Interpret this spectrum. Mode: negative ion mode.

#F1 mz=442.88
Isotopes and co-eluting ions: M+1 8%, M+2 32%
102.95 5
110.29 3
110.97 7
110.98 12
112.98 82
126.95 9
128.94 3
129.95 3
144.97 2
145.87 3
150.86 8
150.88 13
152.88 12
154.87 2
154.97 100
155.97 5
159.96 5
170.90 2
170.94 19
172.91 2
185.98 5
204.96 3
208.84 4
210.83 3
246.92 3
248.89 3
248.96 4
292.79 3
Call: Likely inorganic or metal-containing ion. A better scan would help confirm this. (p = 0.76). It comes off at 1.2 min. Energy setting: 33.

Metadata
Source: Homo sapiens
MS platform: Agilent 6550 QTOF
Study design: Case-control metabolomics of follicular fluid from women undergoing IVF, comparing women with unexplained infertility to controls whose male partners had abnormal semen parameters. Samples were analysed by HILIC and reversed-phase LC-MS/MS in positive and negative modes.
Preparation in this study: Chloroform-methanol (2:1) extraction split into aqueous and organic fractions, reconstituted in methanol-water with reserpine internal standard; HILIC and RPLC on Agilent 6550 Q-TOF, positive and negative ionization.
Run details: material: follicular fluid; method: RPLC negative mode; fertility status: Control; sample source: Follicular fluid
Title: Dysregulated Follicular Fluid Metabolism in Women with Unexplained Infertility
